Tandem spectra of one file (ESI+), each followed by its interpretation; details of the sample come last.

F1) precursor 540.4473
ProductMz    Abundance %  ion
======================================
523.4201     100          C28H59O8+
540.4473     77           C28H62NO8+ precursor
89.0601      60
133.0857     60
538.4603     45
177.1111     42
479.3938     37           C26H55O7+
524.4247     33
327.2022     15           C14H31O8+
285.2787     15           C18H37O2+
525.4253     15
80.0553      14
124.0805     14
102.0670     12
237.1571     11
480.3946     11
146.0946     10
254.1860     9
329.3040     9
155.1004     8
130.0955     7
158.0915     7
85.1012      7            C6H13+
221.1361     7
113.0736     6
117.0891     6
283.1737     5            C12H27O7+
168.1064     5
199.1246     5
481.3980     5
111.0739     4
239.1501     4
87.0439      4
134.0902     4
330.3095     4
144.0745     3
Ion C28H62NO8+, likely [M+NH4]+ of C28H58O8; structure open. Likely class: Organooxygen compounds. Eluted at 427 s.
Ranked candidates for C28H58O8 [M+NH4]+: CCCCCCCCCCCCCCOCCOCCOCCOCCOCCOCCOCCO: 0.46 | not listed: 0.54

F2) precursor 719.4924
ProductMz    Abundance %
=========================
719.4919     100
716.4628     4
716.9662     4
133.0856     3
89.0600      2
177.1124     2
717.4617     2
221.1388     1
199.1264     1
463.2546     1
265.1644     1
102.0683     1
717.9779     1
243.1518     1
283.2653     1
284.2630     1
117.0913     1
Ion formula probably C36H72NaO12+. Eluted at 439 s.

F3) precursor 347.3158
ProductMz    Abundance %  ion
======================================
151.0963     100          C6H15O4+
89.0599      79
133.0857     37
347.3156     23           C20H43O4+ precursor
85.1011      14           C6H13+
152.0989     7
113.1320     6            C8H17+
107.0694     4
97.1012      4
197.2276     3
141.1673     3
83.0853      3
127.1489     3
99.1177      3
285.2812     2
111.1151     2
155.1794     2
Likely 2-[2-(2-tetradecoxyethoxy)ethoxy]ethanol, CCCCCCCCCCCCCCOCCOCCOCCO or a close isomer (C20H42O4, [M+H]+). Likely class: Organooxygen compounds. Eluted at 431 s.
Ranked candidates for C20H42O4 [M+H]+: 2-[2-(2-tetradecoxyethoxy)ethoxy]ethanol, CCCCCCCCCCCCCCOCCOCCOCCO: 0.73 | not listed: 0.27

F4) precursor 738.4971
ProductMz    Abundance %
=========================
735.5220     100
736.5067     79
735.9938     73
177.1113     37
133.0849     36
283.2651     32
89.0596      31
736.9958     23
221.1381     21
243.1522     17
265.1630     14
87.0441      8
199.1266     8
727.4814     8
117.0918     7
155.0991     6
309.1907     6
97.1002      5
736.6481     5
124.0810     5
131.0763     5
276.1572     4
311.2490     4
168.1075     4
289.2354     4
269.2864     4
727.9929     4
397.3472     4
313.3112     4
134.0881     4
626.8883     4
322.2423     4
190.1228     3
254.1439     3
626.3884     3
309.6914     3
Ion formula probably C35H73NNaO13+. Another ion of the same compound would help confirm this. Eluted at 440 s.

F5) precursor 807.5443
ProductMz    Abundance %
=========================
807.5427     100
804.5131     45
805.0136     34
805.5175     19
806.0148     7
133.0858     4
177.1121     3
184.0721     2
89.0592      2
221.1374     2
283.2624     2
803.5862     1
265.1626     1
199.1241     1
Ion formula probably C40H80NaO14+. Another ion of the same compound would help confirm this. Eluted at 437 s.

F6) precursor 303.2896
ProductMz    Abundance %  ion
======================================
107.0701     100          C4H11O3+
89.0601      48
85.1010      16           C6H13+
108.0741     8
127.1476     6            C9H19+
90.0626      5
303.2894     4            C18H39O3+ precursor
113.1300     3
86.1053      2
99.1150      2
155.1778     2
[M+H]+ of C18H38O3; a weak lead is 2-(2-tetradecoxyethoxy)ethanol, CCCCCCCCCCCCCCOCCOCCO or something close to it. Eluted at 432 s.
Ranked candidates for C18H38O3 [M+H]+: 2-(2-tetradecoxyethoxy)ethanol, CCCCCCCCCCCCCCOCCOCCO: 0.52 | not listed: 0.48

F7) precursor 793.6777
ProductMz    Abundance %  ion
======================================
397.3430     100          C23H45N2O3+
131.0813     45           C5H11N2O2+
398.3463     28
114.0548     12           C5H8NO2+
399.3484     4
132.0853     2
Ion formula probably C46H89N4O6+. Another ion of the same compound would help confirm this. Eluted at 440 s.

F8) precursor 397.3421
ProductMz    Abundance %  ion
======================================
131.0813     100          C5H11N2O2+
397.3431     88           C23H45N2O3+ precursor
114.0553     52           C5H8NO2+
132.0845     4
113.0705     4            C5H9N2O+
310.3138     2
Ion C23H45N2O3+, likely [M+H]+ of C23H44N2O3; structure open. Eluted at 438 s.
Ranked candidates for C23H44N2O3 [M+H]+: CCCCCCCCCCCCCCCCCC(=O)NCCN1CCOC1=O (in silico): 0.16 | not listed: 0.84
